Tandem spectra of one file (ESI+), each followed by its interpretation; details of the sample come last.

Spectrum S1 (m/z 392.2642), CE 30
| 149.0238 | 1000 | <C8H5O3+>
| 88.1121 | 929 | <C5H14N+>
| 97.0646 | 477 | <C6H9O+>
| 347.3940 | 330 |
| 99.0435 | 307 | <C5H7O2+>
Ion formula probably C19H38NO7+. Another ion of the same compound would help confirm this. (p = 0.79) The spectrum may be mixed. Observed at 4.0 min.

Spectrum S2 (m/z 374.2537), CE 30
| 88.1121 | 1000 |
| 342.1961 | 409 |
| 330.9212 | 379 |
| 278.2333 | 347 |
Ion formula probably C19H36NO6+. The spectrum may be mixed. Observed at 4.0 min.

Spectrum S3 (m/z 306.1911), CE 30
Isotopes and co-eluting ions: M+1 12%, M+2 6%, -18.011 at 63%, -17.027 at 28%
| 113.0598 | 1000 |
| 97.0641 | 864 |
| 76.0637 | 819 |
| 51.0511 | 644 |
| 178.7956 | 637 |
The ion is C14H28NO6+. This scan alone may not settle the call. Much of the strong signal is not assigned to this ion. Observed at 4.0 min.

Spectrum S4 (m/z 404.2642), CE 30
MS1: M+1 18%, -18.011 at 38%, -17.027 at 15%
| 88.1122 | 1000 | <C5H14N+>
| 74.0963 | 410 | <C4H12N+>
| 60.0807 | 368 | <C3H10N+>
| 115.0754 | 363 | <C6H11O2+>
| 59.0604 | 352 |
| 299.8196 | 304 |
Ion formula probably C20H38NO7+. This scan alone may not settle the call. (p = 0.87). Observed at 4.0 min.

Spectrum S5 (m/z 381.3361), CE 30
| 123.1168 | 1000 | <C9H15+>
| 81.0700 | 756 | <C6H9+>
| 109.1013 | 669 | <C8H13+>
| 95.0853 | 624 | <C7H11+>
| 255.2836 | 577 |
| 54.9147 | 550 |
| 50.9140 | 531 |
| 239.1896 | 526 |
Ion formula probably C24H45O3+. (p = 0.75) The spectrum may be mixed. Observed at 4.0 min.

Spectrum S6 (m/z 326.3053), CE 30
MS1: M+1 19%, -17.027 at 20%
| 62.0599 | 1000 | <C2H8NO+>
| 326.3056 | 236 | <C20H40NO2+ precursor>
| 309.2779 | 95 | <C20H37O2+ (NH3 lost)>
| 88.1117 | 69 | <C5H14N+>
| 77.0100 | 55 |
Tentatively the lipid NAE 18:1 (C20H39NO2, [M+H]+). (p = 0.58). Observed at 4.0 min.

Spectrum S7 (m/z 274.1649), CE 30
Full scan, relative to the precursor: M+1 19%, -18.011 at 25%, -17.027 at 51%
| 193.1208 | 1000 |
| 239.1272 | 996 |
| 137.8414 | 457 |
The ion is C13H24NO5+. This scan alone may not settle the call. Observed at 4.0 min.

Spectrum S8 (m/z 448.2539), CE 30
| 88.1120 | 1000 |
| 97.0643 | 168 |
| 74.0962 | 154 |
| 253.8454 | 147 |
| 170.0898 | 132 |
By mass alone: 97.0643 C6H9O+, 88.1120 C5H14N+, 74.0962 C4H12N+. No confident formula. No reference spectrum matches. The spectrum may be mixed. Observed at 4.0 min.

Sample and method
Organism: Caenorhabditis elegans
Acquired on: Thermo Orbitrap ID-X Tribrid
Time: day 1 adult
Medium: NGM plates with OP50, 51 mM NaCl
Method: positive mode lipidomics, C18
Material: whole worms (day 1 adults)
Genotype: wild type
This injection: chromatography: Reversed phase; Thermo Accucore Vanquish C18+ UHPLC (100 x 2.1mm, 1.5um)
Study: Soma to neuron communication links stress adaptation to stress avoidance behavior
